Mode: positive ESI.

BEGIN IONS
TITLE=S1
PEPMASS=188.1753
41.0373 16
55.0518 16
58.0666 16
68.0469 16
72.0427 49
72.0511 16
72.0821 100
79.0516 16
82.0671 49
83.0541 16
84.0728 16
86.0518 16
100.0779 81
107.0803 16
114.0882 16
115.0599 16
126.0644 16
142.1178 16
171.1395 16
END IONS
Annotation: Ion C9H22N3O+, likely [M+H]+ of C9H21N3O; structure open. Some main peaks are unassigned, so the spectrum may be mixed. It comes off at 3.8 min.

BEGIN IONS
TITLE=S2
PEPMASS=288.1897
57.0655 20
72.0821 100 C4H10N+
86.0922 40
107.0439 40 C2H7N2O3+
107.0483 40 C7H7O+
165.0510 20
185.1567 20
242.0785 20
END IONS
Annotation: Ion C13H26N3O4+, likely [M+H]+ of C13H25N3O4; structure open. This scan alone may not settle the call. Estimated probability 0.89. It comes off at 3.8 min.
Ranked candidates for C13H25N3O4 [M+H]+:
- Val-Val-Ala, CC(NC(=O)C(NC(=O)C(N)C(C)C)C(C)C)C(=O)O 0.22
- Val-Ala-Val, CC(NC(=O)C(N)C(C)C)C(=O)NC(C(=O)O)C(C)C 0.05
- none of these 0.73

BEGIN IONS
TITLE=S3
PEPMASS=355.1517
95.0865 25 C7H11+
97.0243 25
136.0641 75
250.0911 100
END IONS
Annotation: [M]+ of C14H23N6O3S, probably S-Adenosylmethioninamine, C[S+](CCCN)CC1OC(n2cnc3c(N)ncnc32)C(O)C1O. Likely class: 5'-deoxyribonucleosides. Estimated probability 0.79. It comes off at 3.8 min.
Ranked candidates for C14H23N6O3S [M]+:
- S-Adenosylmethioninamine, C[S+](CCCN)CC1OC(n2cnc3c(N)ncnc32)C(O)C1O 0.79
- none of these 0.21

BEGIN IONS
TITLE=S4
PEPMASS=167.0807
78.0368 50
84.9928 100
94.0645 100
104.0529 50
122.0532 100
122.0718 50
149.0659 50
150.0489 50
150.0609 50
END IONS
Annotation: The ion is C8H11N2O2+. Another ion of the same compound would help confirm this. Some main peaks are unassigned, so the spectrum may be mixed. It comes off at 3.8 min.

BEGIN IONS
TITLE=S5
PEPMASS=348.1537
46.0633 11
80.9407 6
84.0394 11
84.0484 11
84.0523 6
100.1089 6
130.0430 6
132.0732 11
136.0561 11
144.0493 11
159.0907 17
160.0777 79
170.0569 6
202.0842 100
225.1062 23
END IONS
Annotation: Ion C17H22N3O5+, likely [M+H]+ of C17H21N3O5; structure open. Some main peaks are unassigned, so the spectrum may be mixed. It comes off at 3.8 min.

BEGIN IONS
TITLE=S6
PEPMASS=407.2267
86.0923 40
86.1027 20
120.0803 100 C8H10N+
136.0742 20
143.1215 40
147.0688 20
189.1111 20 C9H17O4+
191.1184 100 C11H15N2O+
237.1218 20 C12H17N2O3+
407.2278 20 precursor
END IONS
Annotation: Ion C20H31N4O5+, likely [M+H]+ of C20H30N4O5; structure open. Likely class: Polypeptides. Estimated probability 0.93. It comes off at 3.8 min.
Ranked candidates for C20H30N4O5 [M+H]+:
- CCC(C)C(NC(=O)CNC(=O)C(Cc1ccccc1)NC(=O)C(C)N)C(=O)O (in silico) 0.10
- CC(C)CC(NC(=O)CNC(=O)C(Cc1ccccc1)NC(=O)C(C)N)C(=O)O (in silico) 0.03
- none of these 0.87

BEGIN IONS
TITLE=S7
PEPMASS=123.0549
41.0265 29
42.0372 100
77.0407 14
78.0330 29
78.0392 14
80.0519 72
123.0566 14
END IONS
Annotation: The ion is C6H7N2O+. This scan alone may not settle the call. Some main peaks are unassigned, so the spectrum may be mixed. It comes off at 3.8 min.

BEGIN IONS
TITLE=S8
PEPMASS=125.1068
42.0335 100 C2H4N+ (C5H9N lost)
43.0361 33
69.0428 67
84.0819 67 C5H10N+ (C2H3N lost)
96.0648 33
107.0586 33
109.0789 33
110.0836 33
END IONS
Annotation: Tentative composition C7H13N2+. Estimated probability 0.70. The spectrum may be mixed. It comes off at 3.8 min.

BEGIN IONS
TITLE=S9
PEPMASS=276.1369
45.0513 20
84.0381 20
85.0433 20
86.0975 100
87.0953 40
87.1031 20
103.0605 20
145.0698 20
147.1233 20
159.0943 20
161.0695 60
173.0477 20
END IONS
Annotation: Small ions: 86.0975 C5H12N+. Commonly read as 86.0975 (leucine or isoleucine immonium), though other structures fit. Formula: undetermined. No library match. It comes off at 3.8 min.

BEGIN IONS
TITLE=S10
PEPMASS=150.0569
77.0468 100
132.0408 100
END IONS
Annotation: [M+H]+ of C5H11NO2S, probably Methionine, CSCCC(N)C(=O)O. Likely class: Carboxylic acids and derivatives. This scan alone may not settle the call. Estimated probability 0.85. It comes off at 3.8 min.
Ranked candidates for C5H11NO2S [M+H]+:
- Methionine, CSCCC(N)C(=O)O 0.85
- none of these 0.15

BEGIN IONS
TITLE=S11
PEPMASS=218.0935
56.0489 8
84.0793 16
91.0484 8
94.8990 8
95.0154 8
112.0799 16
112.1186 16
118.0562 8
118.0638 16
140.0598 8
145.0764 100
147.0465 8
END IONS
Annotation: Small ions: 84.0793 C5H10N+, 56.0489 C3H6N+. Commonly read as 84.0793 (lysine or pipecolate immonium), though other structures fit. Candidate ion formulas, none certain: C9H17NO3P+ (score 0.32, explains 52%); C11H12N3O2+ (score 0.09, explains 45%). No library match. The spectrum may be mixed. It comes off at 3.8 min.

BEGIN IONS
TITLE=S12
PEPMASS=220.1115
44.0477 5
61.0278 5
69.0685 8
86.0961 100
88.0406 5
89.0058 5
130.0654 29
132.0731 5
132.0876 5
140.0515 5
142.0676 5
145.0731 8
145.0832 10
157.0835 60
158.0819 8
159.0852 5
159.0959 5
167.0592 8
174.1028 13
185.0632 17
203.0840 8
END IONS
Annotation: Small ions: 130.0654 C9H8N+, 86.0961 C5H12N+, 69.0685 C5H9+, 61.0278 C2H5O2+. Commonly read as 130.0654 (indole methylene), 86.0961 (leucine or isoleucine immonium), though other structures fit. Formula: undetermined. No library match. It comes off at 3.8 min.

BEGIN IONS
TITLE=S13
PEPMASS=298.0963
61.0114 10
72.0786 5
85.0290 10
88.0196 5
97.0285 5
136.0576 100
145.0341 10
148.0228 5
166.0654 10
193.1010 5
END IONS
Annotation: Small ions: 85.0290 C4H5O2+. Formula: undetermined. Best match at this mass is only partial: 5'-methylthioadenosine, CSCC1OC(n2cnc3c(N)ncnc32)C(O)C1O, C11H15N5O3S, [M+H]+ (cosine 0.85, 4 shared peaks). It comes off at 3.8 min.

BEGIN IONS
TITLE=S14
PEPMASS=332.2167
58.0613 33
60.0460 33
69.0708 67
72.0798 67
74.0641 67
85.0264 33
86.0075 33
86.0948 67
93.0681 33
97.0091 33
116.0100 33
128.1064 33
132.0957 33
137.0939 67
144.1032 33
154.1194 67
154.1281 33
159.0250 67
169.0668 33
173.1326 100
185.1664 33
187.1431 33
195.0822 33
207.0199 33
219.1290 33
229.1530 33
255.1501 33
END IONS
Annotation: Tentative composition C15H30N3O5+. The call may need more than this one scan. The spectrum may be mixed. It comes off at 3.8 min.

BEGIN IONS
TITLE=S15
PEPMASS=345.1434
91.0497 18 C2H7N2O2+
119.0461 9 C3H7N2O3+
121.0693 9
136.0757 100 C8H10NO+
165.0547 18 C9H9O3+
226.2037 9
243.0898 9 C17H11N2+
END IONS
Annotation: Likely Tyr-Tyr, NC(Cc1ccc(O)cc1)C(=O)NC(Cc1ccc(O)cc1)C(=O)O or a close isomer (C18H20N2O5, [M+H]+). Likely class: Carboxylic acids and derivatives. Estimated probability 0.82. It comes off at 3.8 min.
Ranked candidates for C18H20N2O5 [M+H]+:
- Tyr-Tyr, NC(Cc1ccc(O)cc1)C(=O)NC(Cc1ccc(O)cc1)C(=O)O 0.82
- none of these 0.18

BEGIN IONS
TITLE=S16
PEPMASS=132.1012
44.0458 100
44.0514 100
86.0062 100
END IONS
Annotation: Tentative composition C6H14NO2+. Some main peaks are unassigned, so the spectrum may be mixed. It comes off at 3.8 min.

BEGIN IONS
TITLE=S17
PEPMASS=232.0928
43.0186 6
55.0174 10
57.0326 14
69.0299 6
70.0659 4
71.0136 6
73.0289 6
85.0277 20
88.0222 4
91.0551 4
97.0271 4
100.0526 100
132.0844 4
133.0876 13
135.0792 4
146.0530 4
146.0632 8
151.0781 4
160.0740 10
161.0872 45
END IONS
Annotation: Small ions: 73.0289 C3H5O2+, 71.0136 C3H3O2+, 57.0326 C3H5O+, 55.0174 C3H3O+, 43.0186 C2H3O+. Formula: undetermined. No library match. It comes off at 3.8 min.

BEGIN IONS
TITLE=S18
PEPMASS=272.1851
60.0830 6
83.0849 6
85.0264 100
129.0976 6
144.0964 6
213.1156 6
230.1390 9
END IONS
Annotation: Tentative composition C14H26NO4+. The call may need more than this one scan. Some main peaks are unassigned, so the spectrum may be mixed. It comes off at 3.8 min.

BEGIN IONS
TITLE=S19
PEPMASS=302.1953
57.0719 4
62.0585 4 C2H8NO+
70.0670 6
81.0633 6
81.0709 8 C6H9+
84.0818 17 C5H10N+
85.0627 4
86.0935 4
102.0912 100 C5H12NO+
113.0998 4
123.1157 23 C9H15+
128.1064 4 C7H14NO+
132.0973 4
170.0879 4
END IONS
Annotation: Tentatively CC1(C)CC(OC(=O)CCC(=O)O)CC(C)(C)N1CCO (C15H27NO5, [M+H]+). Estimated probability 0.61. It comes off at 3.8 min.
Ranked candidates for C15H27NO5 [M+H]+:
- CC1(C)CC(OC(=O)CCC(=O)O)CC(C)(C)N1CCO 0.61
- CC1(C)CC(O)CC(C)(C)N1CCOC(=O)CCC(=O)O 0.05
- CCON1C(C)(C)CC(OC(=O)CCC(=O)O)CC1(C)C 0.04
- CC(O)N1C(C)(C)CC(OC(=O)CCC(=O)O)CC1(C)C 0.03
- none of these 0.27

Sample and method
Species: Homo sapiens
MS platform: ABI Sciex 6600 TripleTOF
Material: Cultured cells
Genotype: wild type
Strain: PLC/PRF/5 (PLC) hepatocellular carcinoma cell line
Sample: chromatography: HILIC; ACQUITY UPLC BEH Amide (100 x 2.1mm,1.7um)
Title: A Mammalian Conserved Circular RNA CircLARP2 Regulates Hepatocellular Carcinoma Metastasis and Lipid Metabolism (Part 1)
